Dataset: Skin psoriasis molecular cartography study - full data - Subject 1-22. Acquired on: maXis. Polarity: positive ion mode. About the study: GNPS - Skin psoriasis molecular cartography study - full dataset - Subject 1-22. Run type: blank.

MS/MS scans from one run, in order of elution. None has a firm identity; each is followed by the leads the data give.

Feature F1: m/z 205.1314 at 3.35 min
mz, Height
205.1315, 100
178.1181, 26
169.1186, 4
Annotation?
The ion is C10H18N2NaO+. This scan alone may not settle the call.

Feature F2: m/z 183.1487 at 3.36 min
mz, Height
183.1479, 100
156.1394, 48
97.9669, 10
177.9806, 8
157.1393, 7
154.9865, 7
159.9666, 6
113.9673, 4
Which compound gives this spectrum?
C10H19N2O+; most likely C10H18N2O as [M+H]+. No structure assigned. This scan alone may not settle the call.
Peak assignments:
156.1394 C9H18NO+ (loss of HCN)
183.1479 C10H19N2O+ precursor

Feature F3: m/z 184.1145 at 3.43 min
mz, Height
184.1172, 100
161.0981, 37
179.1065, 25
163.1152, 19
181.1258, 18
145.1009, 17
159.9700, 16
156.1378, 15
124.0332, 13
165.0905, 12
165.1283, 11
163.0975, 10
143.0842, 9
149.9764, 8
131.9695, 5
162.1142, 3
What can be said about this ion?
Formula: undetermined. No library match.

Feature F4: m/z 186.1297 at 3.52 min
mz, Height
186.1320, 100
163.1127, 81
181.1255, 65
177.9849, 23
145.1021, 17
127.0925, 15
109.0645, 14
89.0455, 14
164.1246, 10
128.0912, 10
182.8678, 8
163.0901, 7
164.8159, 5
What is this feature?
Small ions: 145.1021 C11H13+. Formula: undetermined. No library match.

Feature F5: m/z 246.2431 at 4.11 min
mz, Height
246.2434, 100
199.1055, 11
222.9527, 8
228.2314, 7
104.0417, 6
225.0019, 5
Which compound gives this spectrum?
Tentative composition C14H32NO2+.

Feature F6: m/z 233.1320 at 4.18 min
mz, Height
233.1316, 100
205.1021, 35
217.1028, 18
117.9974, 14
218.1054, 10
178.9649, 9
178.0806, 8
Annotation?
Tentative composition C18H17+.

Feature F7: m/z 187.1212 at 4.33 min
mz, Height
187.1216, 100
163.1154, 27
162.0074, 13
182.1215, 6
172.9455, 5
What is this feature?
Tentative composition C10H16N2Na+. This ion alone may not settle the call.

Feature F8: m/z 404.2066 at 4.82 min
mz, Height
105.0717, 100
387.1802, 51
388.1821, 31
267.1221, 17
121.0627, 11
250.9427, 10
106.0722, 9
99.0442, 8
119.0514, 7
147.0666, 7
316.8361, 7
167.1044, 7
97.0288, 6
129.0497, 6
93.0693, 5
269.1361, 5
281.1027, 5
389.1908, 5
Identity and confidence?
Tentative composition C22H30NO6+. This scan alone may not settle the call. Much of the strong signal is not assigned to this ion.

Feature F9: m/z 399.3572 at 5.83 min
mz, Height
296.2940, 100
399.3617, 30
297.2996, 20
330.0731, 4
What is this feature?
[M+H]+ of C23H46N2O3; probably pendecamaine, CCCCCCCCCCCCCCCC(=O)NCCC[N+](C)(C)CC(=O)[O-] or a near isomer. Class: Carboxylic acids and derivatives.
Chance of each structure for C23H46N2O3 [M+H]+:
pendecamaine, CCCCCCCCCCCCCCCC(=O)NCCC[N+](C)(C)CC(=O)[O-] (0.79)
none of these (0.21)
Peak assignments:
296.2940 C19H38NO+
399.3617 C23H47N2O3+ precursor

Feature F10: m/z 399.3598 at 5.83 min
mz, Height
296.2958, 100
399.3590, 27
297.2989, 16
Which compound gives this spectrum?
[M+H]+ of C23H46N2O3; probably pendecamaine, CCCCCCCCCCCCCCCC(=O)NCCC[N+](C)(C)CC(=O)[O-] or a near isomer. This scan alone may not settle the call.
Chance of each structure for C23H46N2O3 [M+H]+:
pendecamaine, CCCCCCCCCCCCCCCC(=O)NCCC[N+](C)(C)CC(=O)[O-] (0.76)
none of these (0.24)
Peak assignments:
296.2958 C19H38NO+
399.3590 C23H47N2O3+ precursor

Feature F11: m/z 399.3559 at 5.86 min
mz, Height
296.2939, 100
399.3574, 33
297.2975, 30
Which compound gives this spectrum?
[M+H]+ of C23H46N2O3; probably pendecamaine, CCCCCCCCCCCCCCCC(=O)NCCC[N+](C)(C)CC(=O)[O-] or a near isomer.
Chance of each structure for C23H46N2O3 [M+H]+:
pendecamaine, CCCCCCCCCCCCCCCC(=O)NCCC[N+](C)(C)CC(=O)[O-] (0.80)
none of these (0.20)
Peak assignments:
296.2939 C19H38NO+
399.3574 C23H47N2O3+ precursor

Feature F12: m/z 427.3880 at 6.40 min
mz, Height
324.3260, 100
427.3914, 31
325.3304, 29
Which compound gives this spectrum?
Tentatively carboxymethyl-dimethyl-[3-(octadecanoylamino)propyl]azanium, CCCCCCCCCCCCCCCCCC(=O)NCCC[N+](C)(C)CC(=O)[O-] or a related isomer (C25H50N2O3, [M+H]+). This scan alone may not settle the call.
Chance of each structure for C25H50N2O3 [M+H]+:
carboxymethyl-dimethyl-[3-(octadecanoylamino)propyl]azanium, CCCCCCCCCCCCCCCCCC(=O)NCCC[N+](C)(C)CC(=O)[O-] (0.55)
CC(C)CCCCCCCCCCCCCCC(=O)NCCC[N+](C)(C)CC(=O)[O-] (0.04)
none of these (0.41)
Peak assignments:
324.3260 C21H42NO+
427.3914 C25H51N2O3+ precursor

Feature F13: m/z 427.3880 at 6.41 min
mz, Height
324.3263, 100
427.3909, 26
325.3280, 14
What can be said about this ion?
Tentatively carboxymethyl-dimethyl-[3-(octadecanoylamino)propyl]azanium, CCCCCCCCCCCCCCCCCC(=O)NCCC[N+](C)(C)CC(=O)[O-] or a related isomer (C25H50N2O3, [M+H]+).
Chance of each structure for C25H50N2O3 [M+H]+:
carboxymethyl-dimethyl-[3-(octadecanoylamino)propyl]azanium, CCCCCCCCCCCCCCCCCC(=O)NCCC[N+](C)(C)CC(=O)[O-] (0.50)
none of these (0.50)
Peak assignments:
324.3263 C21H42NO+
427.3909 C25H51N2O3+ precursor

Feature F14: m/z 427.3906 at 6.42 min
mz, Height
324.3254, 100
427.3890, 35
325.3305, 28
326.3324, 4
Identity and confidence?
Tentatively carboxymethyl-dimethyl-[3-(octadecanoylamino)propyl]azanium, CCCCCCCCCCCCCCCCCC(=O)NCCC[N+](C)(C)CC(=O)[O-] or a related isomer (C25H50N2O3, [M+H]+).
Chance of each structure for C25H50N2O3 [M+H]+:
carboxymethyl-dimethyl-[3-(octadecanoylamino)propyl]azanium, CCCCCCCCCCCCCCCCCC(=O)NCCC[N+](C)(C)CC(=O)[O-] (0.69)
CC(C)CCCCCCCCCCCCCCC(=O)NCCC[N+](C)(C)CC(=O)[O-] (0.06)
none of these (0.25)
Peak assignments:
324.3254 C21H42NO+

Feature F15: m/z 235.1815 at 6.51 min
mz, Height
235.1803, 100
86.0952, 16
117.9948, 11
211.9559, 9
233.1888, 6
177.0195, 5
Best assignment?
Tentative composition C14H23N2O+.

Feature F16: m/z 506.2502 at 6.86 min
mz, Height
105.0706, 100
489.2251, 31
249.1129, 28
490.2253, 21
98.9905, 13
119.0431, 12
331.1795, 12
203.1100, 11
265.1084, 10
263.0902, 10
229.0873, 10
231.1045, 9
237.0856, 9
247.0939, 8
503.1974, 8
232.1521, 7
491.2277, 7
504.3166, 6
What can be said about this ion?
The ion is C30H36NO6+. This scan alone may not settle the call.
Peak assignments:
105.0706 C8H9+
229.0873 C14H13O3+
249.1129 C14H17O4+
263.0902 C14H15O5+
265.1084 C14H17O5+
331.1795 C19H25NO4+•
489.2251 C30H33O6+ (loss of NH3)
490.2253 C29H32NO6+ (loss of CH4)

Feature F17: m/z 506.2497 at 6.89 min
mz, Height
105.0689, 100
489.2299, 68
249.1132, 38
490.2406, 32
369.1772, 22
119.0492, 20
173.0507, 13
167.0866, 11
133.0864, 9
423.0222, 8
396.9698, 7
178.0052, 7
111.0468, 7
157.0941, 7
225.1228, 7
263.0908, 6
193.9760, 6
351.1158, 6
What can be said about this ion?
C30H36NO6+; most likely C30H32O6 as [M+NH4]+. No structure assigned.
Chance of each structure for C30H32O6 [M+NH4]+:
Cc1ccc(C2OCC(C3OC(c4ccc(C)cc4)OC4COC(c5ccc(C)cc5)OC43)O2)cc1 (0.21)
none of these (0.79)
Peak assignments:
105.0689 C8H9+
119.0492 C8H7O+
167.0866 C13H11+
249.1132 C14H17O4+
263.0908 C14H15O5+
489.2299 C30H33O6+ (loss of NH3)

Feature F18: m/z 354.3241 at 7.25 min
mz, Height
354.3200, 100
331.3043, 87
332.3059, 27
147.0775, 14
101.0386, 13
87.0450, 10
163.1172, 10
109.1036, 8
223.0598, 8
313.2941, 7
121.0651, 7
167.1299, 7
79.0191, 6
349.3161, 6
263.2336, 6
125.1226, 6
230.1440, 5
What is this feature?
Small ions: 101.0386 C8H5+, 87.0450 C4H7O2+. Formula: undetermined. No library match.

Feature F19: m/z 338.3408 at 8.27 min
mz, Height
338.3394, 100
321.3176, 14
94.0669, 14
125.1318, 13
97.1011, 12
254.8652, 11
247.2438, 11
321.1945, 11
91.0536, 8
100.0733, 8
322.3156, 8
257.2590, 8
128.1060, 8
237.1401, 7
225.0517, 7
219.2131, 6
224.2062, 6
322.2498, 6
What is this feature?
C22H44NO+; most likely C22H43NO as [M+H]+. No structure assigned.

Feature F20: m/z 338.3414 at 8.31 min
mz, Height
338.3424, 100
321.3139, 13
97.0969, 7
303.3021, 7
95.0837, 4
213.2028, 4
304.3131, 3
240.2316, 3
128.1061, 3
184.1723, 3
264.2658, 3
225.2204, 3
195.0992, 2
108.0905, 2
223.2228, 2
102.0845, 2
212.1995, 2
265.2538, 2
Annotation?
C22H44NO+; most likely C22H43NO as [M+H]+. No structure assigned.

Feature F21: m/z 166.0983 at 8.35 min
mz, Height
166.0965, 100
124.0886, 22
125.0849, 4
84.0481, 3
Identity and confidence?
Tentative composition C8H12N3O+. This scan alone may not settle the call.

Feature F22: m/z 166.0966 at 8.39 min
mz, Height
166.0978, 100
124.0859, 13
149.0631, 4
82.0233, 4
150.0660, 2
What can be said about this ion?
C8H12N3O+; most likely C8H11N3O as [M+H]+. No structure assigned. This scan alone may not settle the call.
Chance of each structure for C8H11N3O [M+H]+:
CC(=O)Nc1cc(C)cc(N)n1 (in silico) (0.08)
N'-(3-acetyl-1H-pyrrol-2-yl)ethanimidamide, CC(=O)c1cc[nH]c1N=C(C)N (0.03)
none of these (0.89)
Peak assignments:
124.0859 C6H10N3+ (loss of C2H2O)
150.0660 C7H8N3O+ (loss of CH4)
166.0978 C8H12N3O+ precursor

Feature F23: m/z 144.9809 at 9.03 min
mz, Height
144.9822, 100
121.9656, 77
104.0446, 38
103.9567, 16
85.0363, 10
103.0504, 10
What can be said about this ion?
Tentative composition C2H7ClO3P+. This scan alone may not settle the call. Much of the strong signal is not assigned to this ion.

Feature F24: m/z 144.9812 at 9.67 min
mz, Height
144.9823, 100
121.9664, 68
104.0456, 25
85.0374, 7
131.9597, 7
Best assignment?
Tentative composition C2H7ClO3P+. This scan alone may not settle the call.

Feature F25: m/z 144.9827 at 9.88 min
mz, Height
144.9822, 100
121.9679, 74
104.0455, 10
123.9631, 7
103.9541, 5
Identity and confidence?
Tentative composition C5H2N2NaS+. This scan alone may not settle the call.
